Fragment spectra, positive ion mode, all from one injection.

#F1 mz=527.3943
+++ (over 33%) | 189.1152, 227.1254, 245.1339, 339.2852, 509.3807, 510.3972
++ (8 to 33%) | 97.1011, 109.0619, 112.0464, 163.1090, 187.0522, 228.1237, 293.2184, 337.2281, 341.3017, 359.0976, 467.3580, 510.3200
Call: Composition C30H55O7+; not identified further. A better scan would help confirm this. Much of the strong signal is not assigned to this ion. tR 475 s.

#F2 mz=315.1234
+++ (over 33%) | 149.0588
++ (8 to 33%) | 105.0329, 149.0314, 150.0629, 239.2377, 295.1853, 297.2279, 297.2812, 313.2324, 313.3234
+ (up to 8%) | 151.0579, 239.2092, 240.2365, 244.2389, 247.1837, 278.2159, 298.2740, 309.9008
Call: Tentatively Diethylene glycol dibenzoate, O=C(OCCOCCOC(=O)c1ccccc1)c1ccccc1 (C18H18O5, [M+H]+). (p = 0.59). tR 477 s.
Assigned peaks: 105.0329 C7H5O+; 149.0588 C9H9O2+
Candidates for C18H18O5 [M+H]+, with the chance of each: Diethylene glycol dibenzoate, O=C(OCCOCCOC(=O)c1ccccc1)c1ccccc1, p=59%; none of these, p=41%

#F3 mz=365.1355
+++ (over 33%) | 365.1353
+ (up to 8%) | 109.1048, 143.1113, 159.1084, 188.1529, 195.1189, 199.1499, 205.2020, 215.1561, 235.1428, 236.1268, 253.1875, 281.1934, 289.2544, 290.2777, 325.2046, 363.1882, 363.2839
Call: Composition C20H22NaO5+; not identified further. Another ion of the same compound would help confirm this. tR 491 s.

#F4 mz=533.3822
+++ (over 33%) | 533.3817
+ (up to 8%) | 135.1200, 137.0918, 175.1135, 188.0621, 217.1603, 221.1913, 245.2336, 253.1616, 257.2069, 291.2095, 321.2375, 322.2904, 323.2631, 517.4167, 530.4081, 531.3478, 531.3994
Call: Composition C30H54NaO6+; not identified further. Another ion of the same compound would help confirm this. tR 509 s.

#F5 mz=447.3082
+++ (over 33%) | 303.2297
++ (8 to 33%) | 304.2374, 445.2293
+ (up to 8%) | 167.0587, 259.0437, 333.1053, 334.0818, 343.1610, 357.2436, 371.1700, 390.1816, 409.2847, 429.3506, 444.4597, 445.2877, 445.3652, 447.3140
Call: Tentative composition C25H44NaO5+. (p = 0.64). tR 472 s.

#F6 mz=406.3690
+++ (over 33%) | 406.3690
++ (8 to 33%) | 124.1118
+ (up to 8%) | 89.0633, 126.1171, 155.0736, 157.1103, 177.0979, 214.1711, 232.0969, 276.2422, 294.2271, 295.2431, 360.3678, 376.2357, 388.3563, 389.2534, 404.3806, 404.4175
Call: Neutral losses: CH2O2 to 360.3678. Ranked ion formulas (unconfirmed): C26H48NO2+, score 0.72. The first would be C26H47NO2 as [M+H]+. Assuming C26H48NO2+: assigned ions: 388.3563 C26H46NO+, 124.1118 C8H14N+. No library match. tR 509 s.

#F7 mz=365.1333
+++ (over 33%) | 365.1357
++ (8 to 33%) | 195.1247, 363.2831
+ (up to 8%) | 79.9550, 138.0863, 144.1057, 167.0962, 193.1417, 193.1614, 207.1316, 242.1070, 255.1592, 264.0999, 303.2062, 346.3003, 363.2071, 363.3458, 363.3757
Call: Composition C20H22NaO5+; not identified further. Another ion of the same compound would help confirm this. tR 490 s.

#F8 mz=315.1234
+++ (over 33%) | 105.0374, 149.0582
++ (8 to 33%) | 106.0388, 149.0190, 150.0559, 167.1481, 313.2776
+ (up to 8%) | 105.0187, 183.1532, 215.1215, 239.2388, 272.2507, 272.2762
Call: [M+H]+ of C18H18O5, probably Diethylene glycol dibenzoate, O=C(OCCOCCOC(=O)c1ccccc1)c1ccccc1. A better scan would help confirm this. (p = 0.76). tR 470 s.
Assigned peaks: 105.0187 C3H5O4+; 149.0582 C9H9O2+
Candidates for C18H18O5 [M+H]+, with the chance of each: Diethylene glycol dibenzoate, O=C(OCCOCCOC(=O)c1ccccc1)c1ccccc1, p=76%; none of these, p=24%

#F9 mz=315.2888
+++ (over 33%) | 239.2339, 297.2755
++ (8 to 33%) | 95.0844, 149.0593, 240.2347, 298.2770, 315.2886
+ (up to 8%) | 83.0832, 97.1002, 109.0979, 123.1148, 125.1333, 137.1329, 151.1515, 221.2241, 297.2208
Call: Tentative composition C19H39O3+. A better scan would help confirm this. Much of the strong signal is not assigned to this ion. tR 474 s.

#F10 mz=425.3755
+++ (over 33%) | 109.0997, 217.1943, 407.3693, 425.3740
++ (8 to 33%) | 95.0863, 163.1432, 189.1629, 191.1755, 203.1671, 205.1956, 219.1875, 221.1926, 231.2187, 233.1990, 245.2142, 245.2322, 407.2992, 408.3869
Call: Tentative composition C30H49O+. tR 492 s.

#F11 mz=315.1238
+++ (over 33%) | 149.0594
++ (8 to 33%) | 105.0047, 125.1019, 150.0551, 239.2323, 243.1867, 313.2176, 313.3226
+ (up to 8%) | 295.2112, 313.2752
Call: [M+H]+ of C18H18O5, probably Diethylene glycol dibenzoate, O=C(OCCOCCOC(=O)c1ccccc1)c1ccccc1. A better scan would help confirm this. (p = 0.76). tR 478 s.
Assigned peaks: 149.0594 C9H9O2+
Candidates for C18H18O5 [M+H]+, with the chance of each: Diethylene glycol dibenzoate, O=C(OCCOCCOC(=O)c1ccccc1)c1ccccc1, p=76%; none of these, p=24%

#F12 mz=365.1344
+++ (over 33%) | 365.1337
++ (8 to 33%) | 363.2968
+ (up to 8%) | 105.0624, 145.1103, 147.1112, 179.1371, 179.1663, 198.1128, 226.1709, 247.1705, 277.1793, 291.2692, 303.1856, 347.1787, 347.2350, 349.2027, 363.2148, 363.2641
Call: Composition C20H22NaO5+; not identified further. Another ion of the same compound would help confirm this. tR 488 s.

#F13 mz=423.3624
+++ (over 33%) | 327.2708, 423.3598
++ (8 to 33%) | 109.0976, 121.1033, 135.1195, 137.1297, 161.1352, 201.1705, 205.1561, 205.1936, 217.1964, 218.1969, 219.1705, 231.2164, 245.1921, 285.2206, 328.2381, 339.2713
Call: Tentative composition C30H47O+. A better scan would help confirm this. tR 506 s.

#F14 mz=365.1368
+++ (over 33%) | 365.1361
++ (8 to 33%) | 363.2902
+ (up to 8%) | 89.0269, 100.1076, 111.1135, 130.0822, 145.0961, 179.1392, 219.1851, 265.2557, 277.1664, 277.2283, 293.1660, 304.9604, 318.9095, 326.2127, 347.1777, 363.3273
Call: Tentative composition C20H22NaO5+. Another ion of the same compound would help confirm this. tR 485 s.

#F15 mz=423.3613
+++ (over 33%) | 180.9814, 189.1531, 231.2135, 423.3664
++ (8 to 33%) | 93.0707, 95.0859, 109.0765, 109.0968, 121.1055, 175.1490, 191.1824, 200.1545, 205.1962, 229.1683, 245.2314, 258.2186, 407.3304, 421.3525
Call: Tentative composition C30H47O+. A better scan would help confirm this. Much of the strong signal is not assigned to this ion. tR 502 s.

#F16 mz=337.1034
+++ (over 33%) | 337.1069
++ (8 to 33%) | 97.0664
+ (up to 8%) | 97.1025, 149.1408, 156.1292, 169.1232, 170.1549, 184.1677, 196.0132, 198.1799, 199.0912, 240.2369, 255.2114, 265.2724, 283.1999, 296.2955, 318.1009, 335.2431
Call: Composition C18H18NaO5+; not identified further. Another ion of the same compound would help confirm this. tR 491 s.

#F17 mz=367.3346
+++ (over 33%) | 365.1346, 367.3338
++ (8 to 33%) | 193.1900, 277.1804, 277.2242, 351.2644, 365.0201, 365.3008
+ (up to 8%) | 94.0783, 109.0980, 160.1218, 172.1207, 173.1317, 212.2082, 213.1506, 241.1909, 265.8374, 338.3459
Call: Tentative composition C27H43+. A better scan would help confirm this. Much of the strong signal is not assigned to this ion. tR 483 s.

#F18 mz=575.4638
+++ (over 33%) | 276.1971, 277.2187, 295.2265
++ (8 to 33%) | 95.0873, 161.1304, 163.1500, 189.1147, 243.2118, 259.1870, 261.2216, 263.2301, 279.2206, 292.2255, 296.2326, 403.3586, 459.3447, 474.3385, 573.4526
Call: Tentative composition C36H63O5+. A better scan would help confirm this. (p = 0.81). tR 488 s.
Assigned peaks: 95.0873 C7H11+; 163.1500 C12H19+; 243.2118 C18H27+; 261.2216 C18H29O+; 277.2187 C18H29O2+; 295.2265 C18H31O3+; 403.3586 C27H47O2+; 459.3447 C29H47O4+

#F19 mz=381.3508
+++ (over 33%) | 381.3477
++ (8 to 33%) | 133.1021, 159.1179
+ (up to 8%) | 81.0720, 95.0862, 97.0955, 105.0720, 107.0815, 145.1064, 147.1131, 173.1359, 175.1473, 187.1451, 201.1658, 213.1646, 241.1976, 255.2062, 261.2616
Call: Tentative composition C28H45+. tR 492 s.

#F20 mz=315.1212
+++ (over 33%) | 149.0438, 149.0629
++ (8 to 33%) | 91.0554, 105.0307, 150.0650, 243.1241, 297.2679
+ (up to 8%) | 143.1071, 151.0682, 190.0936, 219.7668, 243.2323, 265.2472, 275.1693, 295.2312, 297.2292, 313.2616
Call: Tentative composition C18H19O5+. Much of the strong signal is not assigned to this ion. tR 469 s.

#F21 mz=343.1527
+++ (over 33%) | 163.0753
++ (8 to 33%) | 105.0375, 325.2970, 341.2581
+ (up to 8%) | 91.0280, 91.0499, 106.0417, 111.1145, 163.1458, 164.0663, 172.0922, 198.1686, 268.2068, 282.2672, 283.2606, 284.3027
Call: Tentatively Di(propylene glycol) dibenzoate, CC(COCC(C)OC(=O)c1ccccc1)OC(=O)c1ccccc1 (C20H22O5, [M+H]+). Class: Benzene and substituted derivatives. A better scan would help confirm this. (p = 0.57). tR 476 s.
Assigned peaks: 163.0753 C10H11O2+
Candidates for C20H22O5 [M+H]+, with the chance of each: Di(propylene glycol) dibenzoate, CC(COCC(C)OC(=O)c1ccccc1)OC(=O)c1ccccc1, p=57%; 2-(2-benzoyloxypropoxy)propyl benzoate, CC(COC(=O)c1ccccc1)OCC(C)OC(=O)c1ccccc1, p=10%; 3-(3-benzoyloxypropoxy)propyl benzoate, O=C(OCCCOCCCOC(=O)c1ccccc1)c1ccccc1, p=9%; 2-(1-benzoyloxypropan-2-yloxy)propyl benzoate, CC(COC(=O)c1ccccc1)OC(C)COC(=O)c1ccccc1, p=8%; none of these, p=16%

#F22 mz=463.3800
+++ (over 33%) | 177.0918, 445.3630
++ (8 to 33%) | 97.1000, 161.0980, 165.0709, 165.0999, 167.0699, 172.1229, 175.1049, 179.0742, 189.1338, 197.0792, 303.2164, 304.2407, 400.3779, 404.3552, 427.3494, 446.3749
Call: Tentative composition C29H51O4+. A better scan would help confirm this. (p = 0.84). tR 473 s.
Assigned peaks: 97.1000 C7H13+; 161.0980 C11H13O+; 165.0709 C13H9+; 167.0699 C9H11O3+; 177.0918 C11H13O2+; 197.0792 C10H13O4+; 445.3630 C29H49O3+ (loss of H2O)
Candidates for C29H50O4 [M+H]+, with the chance of each: Alpha-Tocospiro A, CC(=O)C1(O)C(C)=C(C)C(=O)C12CCC(C)(CCCC(C)CCCC(C)CCCC(C)C)O2, p=10%; CC(=O)C12OC(C)(CCCC(C)CCCC(C)CCCC(C)C)CCC1(O)C(=O)C(C)=C2C, p=3%; none of these, p=87%

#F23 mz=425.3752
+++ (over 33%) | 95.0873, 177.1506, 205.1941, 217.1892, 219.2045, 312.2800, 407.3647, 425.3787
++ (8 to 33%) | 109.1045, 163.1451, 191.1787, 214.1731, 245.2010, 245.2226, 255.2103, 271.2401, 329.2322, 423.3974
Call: Tentative composition C30H49O+. Much of the strong signal is not assigned to this ion. tR 499 s.

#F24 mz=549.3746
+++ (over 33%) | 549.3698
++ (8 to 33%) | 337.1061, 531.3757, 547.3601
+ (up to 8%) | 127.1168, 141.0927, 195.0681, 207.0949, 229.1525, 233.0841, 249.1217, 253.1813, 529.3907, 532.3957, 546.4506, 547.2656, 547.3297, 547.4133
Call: Composition C30H54NaO7+; not identified further. Another ion of the same compound would help confirm this. tR 474 s.

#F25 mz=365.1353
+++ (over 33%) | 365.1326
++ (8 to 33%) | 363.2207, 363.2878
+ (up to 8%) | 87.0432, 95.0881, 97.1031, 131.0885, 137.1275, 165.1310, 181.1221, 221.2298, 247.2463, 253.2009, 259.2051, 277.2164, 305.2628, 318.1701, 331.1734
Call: Composition C20H22NaO5+; not identified further. Another ion of the same compound would help confirm this. tR 484 s.

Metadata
Sample origin: Homo sapiens
Mass spectrometer: maXis
Extract: 80% methanol
Material: skin swab
Clinical group: deceased
Treatment: decomposition of donor body outdoors
Method: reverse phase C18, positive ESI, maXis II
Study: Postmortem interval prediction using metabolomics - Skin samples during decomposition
